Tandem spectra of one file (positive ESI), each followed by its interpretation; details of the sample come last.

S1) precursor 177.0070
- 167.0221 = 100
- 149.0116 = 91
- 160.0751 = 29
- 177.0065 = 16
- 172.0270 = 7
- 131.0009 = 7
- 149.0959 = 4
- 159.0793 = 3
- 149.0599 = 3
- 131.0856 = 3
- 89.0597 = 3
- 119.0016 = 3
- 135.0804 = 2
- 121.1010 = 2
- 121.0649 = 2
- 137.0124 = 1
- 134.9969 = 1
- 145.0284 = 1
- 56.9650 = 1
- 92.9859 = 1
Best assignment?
Likely metal adduct ion. Confidence 0.89. tR 1.4 min.

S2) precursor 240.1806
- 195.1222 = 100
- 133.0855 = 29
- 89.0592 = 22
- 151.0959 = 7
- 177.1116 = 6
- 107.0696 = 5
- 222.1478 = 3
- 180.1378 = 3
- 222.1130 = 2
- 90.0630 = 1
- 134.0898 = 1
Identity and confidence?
Likely 3,6,9,12-Tetraoxatetradecan-1-ol, CCOCCOCCOCCOCCO (C10H22O5, [M+NH4]+). Likely class: Organooxygen compounds. Confidence 0.73. tR 1.6 min.
Candidates for C10H22O5 [M+NH4]+, with the chance of each: 3,6,9,12-Tetraoxatetradecan-1-ol, CCOCCOCCOCCOCCO 73%; something else 27%
Assigned peaks: 195.1222 = C8H19O5+ (C2H7N lost); 177.1116 = C8H17O4+ (C2H9NO lost); 151.0959 = C6H15O4+ from *OCCOCCOCCO; 107.0696 = C4H11O3+ from *OCCOCCO; 89.0592 = C4H9O2+

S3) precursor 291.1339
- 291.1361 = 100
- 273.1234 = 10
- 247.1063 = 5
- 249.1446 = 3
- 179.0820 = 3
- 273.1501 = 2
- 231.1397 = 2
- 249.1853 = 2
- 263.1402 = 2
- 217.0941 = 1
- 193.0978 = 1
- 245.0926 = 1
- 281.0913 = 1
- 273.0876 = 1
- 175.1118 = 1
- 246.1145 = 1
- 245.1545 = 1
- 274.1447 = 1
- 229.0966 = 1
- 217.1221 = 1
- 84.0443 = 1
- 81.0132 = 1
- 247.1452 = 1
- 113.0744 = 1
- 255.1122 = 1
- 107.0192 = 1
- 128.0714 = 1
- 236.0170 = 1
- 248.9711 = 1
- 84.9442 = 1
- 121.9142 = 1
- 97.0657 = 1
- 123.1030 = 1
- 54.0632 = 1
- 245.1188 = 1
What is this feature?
Neutral losses: H2O to 273.1234. Fragments with one fitting formula: 84.0443 C4H6NO+. No confident formula. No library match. tR 1.6 min.

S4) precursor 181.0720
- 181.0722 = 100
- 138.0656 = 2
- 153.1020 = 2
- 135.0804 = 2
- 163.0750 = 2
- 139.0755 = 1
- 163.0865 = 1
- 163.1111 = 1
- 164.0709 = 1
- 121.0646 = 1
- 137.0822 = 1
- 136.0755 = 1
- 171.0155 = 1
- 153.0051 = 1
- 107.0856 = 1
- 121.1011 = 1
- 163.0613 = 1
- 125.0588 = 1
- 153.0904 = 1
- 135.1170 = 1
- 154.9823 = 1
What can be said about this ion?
Tentatively Theobromine, Cn1cnc2c1c(=O)[nH]c(=O)n2C (C7H8N4O2, [M+H]+). tR 1.7 min.

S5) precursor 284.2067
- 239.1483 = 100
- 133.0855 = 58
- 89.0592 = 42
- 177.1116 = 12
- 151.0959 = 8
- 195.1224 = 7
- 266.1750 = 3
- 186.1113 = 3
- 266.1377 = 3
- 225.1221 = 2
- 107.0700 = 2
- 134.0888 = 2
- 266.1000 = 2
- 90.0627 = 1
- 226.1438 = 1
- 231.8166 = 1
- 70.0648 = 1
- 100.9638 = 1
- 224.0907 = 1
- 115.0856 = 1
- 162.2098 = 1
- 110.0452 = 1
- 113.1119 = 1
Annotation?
Tentatively 3,6,9,12,15-Pentaoxaheptadecan-1-ol, CCOCCOCCOCCOCCOCCO (C12H26O6, [M+NH4]+). Likely class: Organooxygen compounds. Confidence 0.54. tR 1.7 min.
Candidates for C12H26O6 [M+NH4]+, with the chance of each: 3,6,9,12,15-Pentaoxaheptadecan-1-ol, CCOCCOCCOCCOCCOCCO 54%; something else 46%
Assigned peaks: 239.1483 = C10H23O6+ (C2H7N lost); 195.1224 = C8H19O5+ (C4H11NO lost); 151.0959 = C6H15O4+; 133.0855 = C6H13O3+; 89.0592 = C4H9O2+

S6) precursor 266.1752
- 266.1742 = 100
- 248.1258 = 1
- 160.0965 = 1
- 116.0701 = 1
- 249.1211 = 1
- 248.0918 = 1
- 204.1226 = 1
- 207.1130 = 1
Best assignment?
Best ion formula, uncertain: C15H24NO3+. tR 1.9 min.

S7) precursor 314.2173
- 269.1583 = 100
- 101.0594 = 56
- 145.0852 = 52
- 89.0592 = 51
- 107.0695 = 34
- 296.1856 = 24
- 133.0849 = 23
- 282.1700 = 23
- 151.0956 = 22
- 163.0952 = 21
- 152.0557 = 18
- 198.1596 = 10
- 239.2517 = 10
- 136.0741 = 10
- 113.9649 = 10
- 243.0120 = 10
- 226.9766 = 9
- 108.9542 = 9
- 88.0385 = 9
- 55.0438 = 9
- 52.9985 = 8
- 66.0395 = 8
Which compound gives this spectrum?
Ion C13H32NO7+, likely [M+NH4]+ of C13H28O7; structure open. Confidence 0.81. tR 1.9 min.
Assigned peaks: 269.1583 = C11H25O7+ (C2H7N lost); 163.0952 = C7H15O4+; 152.0557 = C4H10NO5+; 151.0956 = C6H15O4+; 145.0852 = C7H13O3+; 133.0849 = C6H13O3+; 107.0695 = C4H11O3+; 101.0594 = C5H9O2+; 89.0592 = C4H9O2+

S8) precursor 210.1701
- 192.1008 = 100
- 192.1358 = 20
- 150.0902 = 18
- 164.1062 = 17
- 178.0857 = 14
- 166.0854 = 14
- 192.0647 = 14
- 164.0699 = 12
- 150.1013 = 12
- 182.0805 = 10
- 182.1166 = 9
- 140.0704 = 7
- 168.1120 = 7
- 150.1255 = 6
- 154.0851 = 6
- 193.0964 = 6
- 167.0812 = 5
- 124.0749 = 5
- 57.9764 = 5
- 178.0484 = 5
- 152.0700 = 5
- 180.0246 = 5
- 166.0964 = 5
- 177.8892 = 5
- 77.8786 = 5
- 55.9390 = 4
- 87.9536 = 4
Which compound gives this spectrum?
Best ion formula, uncertain: C9H24NO4+. This ion alone may not settle the call. tR 2.0 min.

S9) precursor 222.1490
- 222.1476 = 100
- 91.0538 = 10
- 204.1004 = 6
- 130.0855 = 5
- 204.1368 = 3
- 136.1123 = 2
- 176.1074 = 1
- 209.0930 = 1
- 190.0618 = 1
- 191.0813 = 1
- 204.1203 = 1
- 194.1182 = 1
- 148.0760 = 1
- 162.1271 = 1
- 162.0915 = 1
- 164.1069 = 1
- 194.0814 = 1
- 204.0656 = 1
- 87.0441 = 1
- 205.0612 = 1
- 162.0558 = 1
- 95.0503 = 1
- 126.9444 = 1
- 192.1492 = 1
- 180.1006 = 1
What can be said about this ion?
The ion is C13H20NO2+. A better scan would help confirm this. Confidence 0.98. tR 2.0 min.
Assigned peaks: 222.1476 = C13H20NO2+ precursor; 204.1368 = C13H18NO+ (H2O lost); 180.1006 = C10H14NO2+ (C3H6 lost); 164.1069 = C10H14NO+ (C3H6O lost); 162.1271 = C11H16N+ (C2H4O2 lost); 162.0915 = C10H12NO+ (C3H8O lost); 148.0760 = C9H10NO+ (C4H10O lost); 136.1123 = C9H14N+ (C4H6O2 lost); 130.0855 = C6H12NO2+ (C7H8 lost); 91.0538 = C7H7+; 87.0441 = C4H7O2+

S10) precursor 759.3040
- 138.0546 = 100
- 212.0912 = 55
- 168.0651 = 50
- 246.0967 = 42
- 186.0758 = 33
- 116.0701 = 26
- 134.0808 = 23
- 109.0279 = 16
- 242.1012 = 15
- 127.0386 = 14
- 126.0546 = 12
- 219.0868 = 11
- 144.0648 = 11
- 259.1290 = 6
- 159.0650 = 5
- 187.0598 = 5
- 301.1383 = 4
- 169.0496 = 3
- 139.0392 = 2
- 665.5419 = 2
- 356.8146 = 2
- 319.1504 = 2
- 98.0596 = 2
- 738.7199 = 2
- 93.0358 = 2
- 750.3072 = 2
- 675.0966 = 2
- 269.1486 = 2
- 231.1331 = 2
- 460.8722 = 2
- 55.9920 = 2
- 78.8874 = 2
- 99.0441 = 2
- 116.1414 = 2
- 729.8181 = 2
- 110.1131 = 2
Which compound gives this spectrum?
Best ion formula, uncertain: C30H51N2O20+. Confidence 0.84. tR 2.1 min.
Assigned peaks: 246.0967 = C10H16NO6+; 242.1012 = C11H16NO5+; 212.0912 = C10H14NO4+; 187.0598 = C8H11O5+; 186.0758 = C8H12NO4+; 168.0651 = C8H10NO3+; 159.0650 = C7H11O4+; 144.0648 = C6H10NO3+; 138.0546 = C7H8NO2+; 134.0808 = C5H12NO3+; 127.0386 = C6H7O3+; 126.0546 = C6H8NO2+; 116.0701 = C5H10NO2+; 109.0279 = C6H5O2+

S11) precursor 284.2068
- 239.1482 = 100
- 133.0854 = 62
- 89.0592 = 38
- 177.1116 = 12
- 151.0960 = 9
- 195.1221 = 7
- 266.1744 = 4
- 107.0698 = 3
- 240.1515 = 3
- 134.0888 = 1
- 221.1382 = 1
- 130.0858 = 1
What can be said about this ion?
Tentatively 3,6,9,12,15-Pentaoxaheptadecan-1-ol, CCOCCOCCOCCOCCOCCO (C12H26O6, [M+NH4]+). Likely class: Organooxygen compounds. Confidence 0.55. tR 2.1 min.
Candidates for C12H26O6 [M+NH4]+, with the chance of each: 3,6,9,12,15-Pentaoxaheptadecan-1-ol, CCOCCOCCOCCOCCOCCO 55%; something else 45%
Assigned peaks: 239.1482 = C10H23O6+ (C2H7N lost); 195.1221 = C8H19O5+ (C4H11NO lost); 151.0960 = C6H15O4+; 133.0854 = C6H13O3+; 89.0592 = C4H9O2+

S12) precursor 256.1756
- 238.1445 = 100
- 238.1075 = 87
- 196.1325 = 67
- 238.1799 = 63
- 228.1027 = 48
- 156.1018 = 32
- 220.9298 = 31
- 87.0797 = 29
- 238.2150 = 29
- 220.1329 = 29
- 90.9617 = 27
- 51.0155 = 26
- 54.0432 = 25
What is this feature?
Best ion formula, uncertain: C10H26NO6+. This ion alone may not settle the call. tR 2.2 min.

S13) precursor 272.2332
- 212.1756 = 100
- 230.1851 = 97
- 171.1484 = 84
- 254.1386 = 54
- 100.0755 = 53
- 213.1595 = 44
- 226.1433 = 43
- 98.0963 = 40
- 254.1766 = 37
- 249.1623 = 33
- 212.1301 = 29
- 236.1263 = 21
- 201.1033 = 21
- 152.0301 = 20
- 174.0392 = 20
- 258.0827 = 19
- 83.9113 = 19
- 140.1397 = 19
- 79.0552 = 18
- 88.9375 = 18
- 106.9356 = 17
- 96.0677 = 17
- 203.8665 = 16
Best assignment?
Best ion formula, uncertain: C14H30N3O2+. A better scan would help confirm this. Confidence 0.74. tR 2.3 min.
Assigned peaks: 230.1851 = C11H24N3O2+ (C3H6 lost); 213.1595 = C11H21N2O2+ (C3H9N lost); 212.1756 = C11H22N3O+ (C3H8O lost); 171.1484 = C9H19N2O+; 100.0755 = C5H10NO+; 98.0963 = C6H12N+

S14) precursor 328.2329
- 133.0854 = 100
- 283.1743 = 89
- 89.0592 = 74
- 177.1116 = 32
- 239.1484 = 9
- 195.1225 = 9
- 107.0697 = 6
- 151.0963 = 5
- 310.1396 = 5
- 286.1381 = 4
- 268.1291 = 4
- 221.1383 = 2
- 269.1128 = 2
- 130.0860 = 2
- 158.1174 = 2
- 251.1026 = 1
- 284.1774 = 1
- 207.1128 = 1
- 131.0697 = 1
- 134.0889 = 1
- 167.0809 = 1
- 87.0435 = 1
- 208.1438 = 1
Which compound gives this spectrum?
Ion C14H34NO7+, likely [M+NH4]+ of C14H30O7; structure open. Likely class: Organooxygen compounds. Confidence 0.89. tR 2.3 min.
Candidates for C14H30O7 [M+NH4]+, with the chance of each: CCOCCOCCOCCOCCOCCOCCO 61%; something else 39%
Assigned peaks: 283.1743 = C12H27O7+ (C2H7N lost); 239.1484 = C10H23O6+ (C4H11NO lost); 195.1225 = C8H19O5+; 177.1116 = C8H17O4+; 151.0963 = C6H15O4+; 133.0854 = C6H13O3+; 107.0697 = C4H11O3+; 89.0592 = C4H9O2+

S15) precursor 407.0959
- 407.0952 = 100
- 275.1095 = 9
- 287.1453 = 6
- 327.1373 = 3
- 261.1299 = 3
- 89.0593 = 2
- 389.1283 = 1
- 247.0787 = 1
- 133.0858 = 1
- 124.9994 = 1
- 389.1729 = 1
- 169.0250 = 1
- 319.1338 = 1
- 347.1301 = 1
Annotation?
Neutral losses: SO3 to 327.1373. Fragments with one fitting formula: 133.0858 C6H13O3+, 89.0593 C4H9O2+. No confident formula. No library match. tR 2.3 min.

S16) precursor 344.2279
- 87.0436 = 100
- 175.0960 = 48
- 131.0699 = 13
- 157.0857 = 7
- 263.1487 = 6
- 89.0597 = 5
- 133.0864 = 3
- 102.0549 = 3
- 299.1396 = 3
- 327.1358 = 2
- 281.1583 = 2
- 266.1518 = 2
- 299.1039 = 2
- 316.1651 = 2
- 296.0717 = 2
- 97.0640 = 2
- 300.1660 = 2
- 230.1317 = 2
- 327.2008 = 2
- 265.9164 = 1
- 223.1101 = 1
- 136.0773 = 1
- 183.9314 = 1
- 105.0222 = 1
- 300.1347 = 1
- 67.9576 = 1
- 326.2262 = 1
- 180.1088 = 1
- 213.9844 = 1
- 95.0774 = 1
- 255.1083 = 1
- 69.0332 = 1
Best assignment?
Tentatively heptaethylene glycol, OCCOCCOCCOCCOCCOCCOCCO (C14H30O8, [M+NH4]+). Confidence 0.66. tR 2.4 min.
Candidates for C14H30O8 [M+NH4]+, with the chance of each: heptaethylene glycol, OCCOCCOCCOCCOCCOCCOCCO 66%; something else 34%
Assigned peaks: 263.1487 = C12H23O6+ (C2H11NO2 lost); 175.0960 = C8H15O4+; 157.0857 = C8H13O3+; 131.0699 = C6H11O3+; 89.0597 = C4H9O2+; 87.0436 = C4H7O2+

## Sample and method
Source given for the study: environmental samples
Instrument: LTQ Orbitrap Elite
Run details: method: LC-MS/MS positive mode, LTQ Orbitrap Elite; setting: surf zone; latitude and longitude as deposited: 32.58 N, 117.13 W; extract: PPL solid-phase extraction; site: Imperial Beach; material: seawater or river water
Data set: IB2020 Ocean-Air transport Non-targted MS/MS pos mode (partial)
